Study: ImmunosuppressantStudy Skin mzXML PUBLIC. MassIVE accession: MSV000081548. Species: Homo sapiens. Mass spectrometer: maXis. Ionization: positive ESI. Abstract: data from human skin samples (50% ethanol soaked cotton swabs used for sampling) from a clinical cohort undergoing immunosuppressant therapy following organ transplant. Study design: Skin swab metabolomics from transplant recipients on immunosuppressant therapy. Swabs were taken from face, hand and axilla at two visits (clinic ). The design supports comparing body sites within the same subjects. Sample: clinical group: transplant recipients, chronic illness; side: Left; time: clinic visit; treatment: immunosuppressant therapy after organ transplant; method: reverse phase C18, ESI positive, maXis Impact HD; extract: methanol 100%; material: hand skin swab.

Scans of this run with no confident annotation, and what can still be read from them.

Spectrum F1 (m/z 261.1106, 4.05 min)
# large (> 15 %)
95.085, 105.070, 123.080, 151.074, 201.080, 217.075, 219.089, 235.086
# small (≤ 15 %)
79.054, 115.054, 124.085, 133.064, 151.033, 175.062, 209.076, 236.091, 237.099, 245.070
Small ions: 115.054 C9H7+, 105.070 C8H9+, 79.054 C6H7+.

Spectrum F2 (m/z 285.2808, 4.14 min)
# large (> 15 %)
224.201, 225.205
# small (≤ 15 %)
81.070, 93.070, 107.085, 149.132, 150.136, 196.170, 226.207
Not annotated.

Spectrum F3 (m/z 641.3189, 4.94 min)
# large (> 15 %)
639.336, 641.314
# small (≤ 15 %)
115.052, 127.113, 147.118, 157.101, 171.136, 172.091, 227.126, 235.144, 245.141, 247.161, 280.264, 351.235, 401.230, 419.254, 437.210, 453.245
Small ions: 157.101 C12H13+, 147.118 C11H15+.

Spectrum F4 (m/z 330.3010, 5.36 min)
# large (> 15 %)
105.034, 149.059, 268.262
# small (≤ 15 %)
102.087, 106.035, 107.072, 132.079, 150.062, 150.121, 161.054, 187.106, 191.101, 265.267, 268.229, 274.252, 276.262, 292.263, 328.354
Best ion formula, uncertain: C19H40NO3+.

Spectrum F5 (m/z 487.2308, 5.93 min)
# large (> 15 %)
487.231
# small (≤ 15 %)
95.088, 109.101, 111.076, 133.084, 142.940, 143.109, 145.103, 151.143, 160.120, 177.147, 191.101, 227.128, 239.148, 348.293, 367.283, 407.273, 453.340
Precursor loses SO3 to 407.273. Small ions: 109.101 C8H13+.

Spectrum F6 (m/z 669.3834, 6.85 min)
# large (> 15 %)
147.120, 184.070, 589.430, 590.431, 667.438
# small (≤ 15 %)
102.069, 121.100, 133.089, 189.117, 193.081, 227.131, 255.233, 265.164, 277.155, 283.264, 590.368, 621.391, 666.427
Precursor loses SO3 to 589.430.

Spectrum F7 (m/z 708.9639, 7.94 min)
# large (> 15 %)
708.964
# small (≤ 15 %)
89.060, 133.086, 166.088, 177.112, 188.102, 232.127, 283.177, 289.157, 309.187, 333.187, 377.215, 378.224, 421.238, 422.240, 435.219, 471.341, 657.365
Small ions: 133.086 C6H13O3+, 89.060 C4H9O2+. Often a marker: 133.086 (polyethylene glycol unit), 89.060 (polyethylene glycol unit); isomers are possible.

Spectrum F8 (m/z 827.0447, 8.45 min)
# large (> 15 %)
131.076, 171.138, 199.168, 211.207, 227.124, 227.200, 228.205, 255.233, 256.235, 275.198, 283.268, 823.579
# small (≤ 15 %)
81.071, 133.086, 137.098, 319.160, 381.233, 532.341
Small ions: 133.086 C6H13O3+, 81.071 C6H9+.

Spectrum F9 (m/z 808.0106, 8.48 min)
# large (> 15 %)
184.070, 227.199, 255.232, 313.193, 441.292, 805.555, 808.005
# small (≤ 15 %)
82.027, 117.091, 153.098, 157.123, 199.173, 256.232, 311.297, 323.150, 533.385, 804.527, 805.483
Small ions: 157.123 C9H17O2+, 117.091 C6H13O2+.

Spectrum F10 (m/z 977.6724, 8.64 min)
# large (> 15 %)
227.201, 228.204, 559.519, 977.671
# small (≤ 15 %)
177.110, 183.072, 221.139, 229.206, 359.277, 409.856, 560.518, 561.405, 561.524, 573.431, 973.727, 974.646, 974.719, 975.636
Composition C50H98NaO16+; not identified further. Another ion of the same compound would help confirm this.

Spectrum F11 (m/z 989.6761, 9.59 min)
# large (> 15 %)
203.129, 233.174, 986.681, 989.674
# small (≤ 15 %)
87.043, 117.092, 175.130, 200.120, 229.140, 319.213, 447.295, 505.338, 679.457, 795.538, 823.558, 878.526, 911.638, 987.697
Small ions: 117.092 C6H13O2+.
